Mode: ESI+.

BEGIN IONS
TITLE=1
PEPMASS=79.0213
61.0109 21 C2H5S+
62.0187 5
63.9979 64
79.0213 100 C2H7OS+ precursor
END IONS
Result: [M+H]+ of C2H6OS: Dimethyl sulfoxide, C[S+](C)[O-]. RT 358 s.
Possible structures for C2H6OS [M+H]+ (probability): Dimethyl sulfoxide, C[S+](C)[O-]: 0.90; none of these: 0.10

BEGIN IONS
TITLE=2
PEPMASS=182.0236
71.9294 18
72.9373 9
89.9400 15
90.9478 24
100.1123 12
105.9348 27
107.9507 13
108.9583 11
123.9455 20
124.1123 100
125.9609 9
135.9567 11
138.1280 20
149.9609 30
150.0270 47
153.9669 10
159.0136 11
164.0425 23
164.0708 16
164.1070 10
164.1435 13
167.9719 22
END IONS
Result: Likely iron adduct ion: FeC4H14O4+. A better scan would help confirm this. RT 360 s.

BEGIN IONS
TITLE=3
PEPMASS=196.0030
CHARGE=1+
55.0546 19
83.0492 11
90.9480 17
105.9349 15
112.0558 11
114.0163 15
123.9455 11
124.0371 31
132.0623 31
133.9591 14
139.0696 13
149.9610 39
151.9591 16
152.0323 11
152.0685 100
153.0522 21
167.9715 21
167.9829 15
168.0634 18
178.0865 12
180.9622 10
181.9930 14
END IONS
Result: Likely iron adduct ion: FeC4H12O5+. A better scan would help confirm this. RT 360 s.

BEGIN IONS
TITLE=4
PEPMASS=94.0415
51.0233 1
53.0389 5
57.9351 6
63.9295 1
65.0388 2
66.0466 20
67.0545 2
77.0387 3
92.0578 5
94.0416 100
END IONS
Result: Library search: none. No confident formula. Mass differences fit CO to 66.0466. Small ions: 77.0387 C6H5+, 65.0388 C5H5+, 53.0389 C4H5+, 51.0233 C4H3+. RT 361 s.

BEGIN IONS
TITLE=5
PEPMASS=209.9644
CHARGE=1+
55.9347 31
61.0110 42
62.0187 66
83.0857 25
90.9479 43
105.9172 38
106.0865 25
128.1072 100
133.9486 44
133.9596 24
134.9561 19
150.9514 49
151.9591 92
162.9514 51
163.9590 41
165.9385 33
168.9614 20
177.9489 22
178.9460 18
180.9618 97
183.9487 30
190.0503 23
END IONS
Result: Likely inorganic or metal-containing ion. RT 362 s.

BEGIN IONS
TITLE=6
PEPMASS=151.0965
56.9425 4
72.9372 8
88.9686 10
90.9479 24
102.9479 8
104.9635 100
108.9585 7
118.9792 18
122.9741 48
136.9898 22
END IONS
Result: Likely formula C6H14O4 ([M+H]+, ion C6H15O4+). Much of the strong signal is not assigned to this ion. RT 364 s.

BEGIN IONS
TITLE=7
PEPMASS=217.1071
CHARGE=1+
83.0493 7 C5H7O+
83.0857 5 C6H11+
85.0649 6 C5H9O+
89.0235 4 C3H5O3+
89.0599 4 C4H9O2+
101.0599 5 C5H9O2+
111.0442 25 C6H7O2+
127.0756 4 C7H11O2+
129.0549 8 C6H9O3+
143.0024 6
155.0705 100 C8H11O3+
157.0181 23
170.9141 5
173.0811 27 C8H13O4+
188.9248 19
199.0966 6 C10H15O4+
202.9408 7
217.1066 71 C10H17O5+ precursor
END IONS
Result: Likely formula C10H16O5 ([M+H]+, ion C10H17O5+). RT 364 s.
Possible structures (probability): Lactone G (AA-DEG), O=C1CCCCC(=O)OCCOCCO1 as [M+H]+: 0.21; bis(2-hydroxyethyl) hexanedioate, O=C(CCCCC(=O)OCCO)OCCO as [M+H-H2O]+: 0.06; none of these: 0.73

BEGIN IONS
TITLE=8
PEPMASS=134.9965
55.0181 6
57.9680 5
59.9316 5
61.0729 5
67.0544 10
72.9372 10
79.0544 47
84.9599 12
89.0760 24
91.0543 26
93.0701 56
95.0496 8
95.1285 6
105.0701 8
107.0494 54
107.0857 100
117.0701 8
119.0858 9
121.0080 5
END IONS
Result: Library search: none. No confident formula. Small ions: 55.0181 C3H3O+. RT 365 s.

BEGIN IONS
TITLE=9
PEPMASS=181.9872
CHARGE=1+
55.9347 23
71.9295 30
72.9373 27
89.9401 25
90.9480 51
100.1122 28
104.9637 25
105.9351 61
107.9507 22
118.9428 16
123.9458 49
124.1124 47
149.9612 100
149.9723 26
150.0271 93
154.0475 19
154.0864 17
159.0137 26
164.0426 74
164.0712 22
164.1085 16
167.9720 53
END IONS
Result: Likely inorganic or metal-containing ion. RT 366 s.

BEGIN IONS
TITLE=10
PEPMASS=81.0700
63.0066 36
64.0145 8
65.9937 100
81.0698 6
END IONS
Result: Ion formula probably C6H9+. May be an in-source fragment. RT 366 s.

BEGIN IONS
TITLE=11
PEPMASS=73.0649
55.0545 100 C4H7+
58.0416 4
73.0649 56 C4H9O+ precursor
END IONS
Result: Likely formula C4H8O ([M+H]+, ion C4H9O+). RT 367 s.
Possible structures for C4H8O [M+H]+ (probability): Butanone, CCC(C)=O: 0.47; 2-methylpropanal, CC(C)C=O: 0.11; none of these: 0.42

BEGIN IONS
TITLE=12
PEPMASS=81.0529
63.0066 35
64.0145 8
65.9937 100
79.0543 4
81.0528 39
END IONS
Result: Ion formula probably C5H6N+. What was isolated is the M+1 isotope of that ion. RT 368 s.

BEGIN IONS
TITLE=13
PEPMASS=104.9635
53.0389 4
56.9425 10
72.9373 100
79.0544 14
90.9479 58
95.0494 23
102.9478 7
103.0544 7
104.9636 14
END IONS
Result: Likely iron adduct ion: FeCH5O2+. RT 368 s.

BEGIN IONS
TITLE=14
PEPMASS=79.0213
61.0109 22 C2H5S+
62.0187 5
63.9979 63
79.0213 100 C2H7OS+ precursor
END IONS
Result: [M+H]+ of C2H6OS: Dimethyl sulfoxide, C[S+](C)[O-]. RT 369 s.
Possible structures for C2H6OS [M+H]+ (probability): Dimethyl sulfoxide, C[S+](C)[O-]: 0.90; none of these: 0.10

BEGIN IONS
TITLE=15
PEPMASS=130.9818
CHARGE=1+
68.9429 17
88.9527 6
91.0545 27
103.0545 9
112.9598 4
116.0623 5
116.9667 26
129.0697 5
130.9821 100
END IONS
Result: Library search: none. No confident formula. RT 369 s.

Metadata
Mass spectrometer: Q Exactive HF
Study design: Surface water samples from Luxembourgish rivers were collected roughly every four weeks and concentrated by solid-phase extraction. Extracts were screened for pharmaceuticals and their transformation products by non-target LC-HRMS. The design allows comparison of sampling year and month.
This injection: extract: solid-phase extraction (HLB disk), acetonitrile/water 10:90; method: LC-HRMS Q Exactive HF, positive mode; setting: river, Luxembourg monitoring; material: river surface water
Study: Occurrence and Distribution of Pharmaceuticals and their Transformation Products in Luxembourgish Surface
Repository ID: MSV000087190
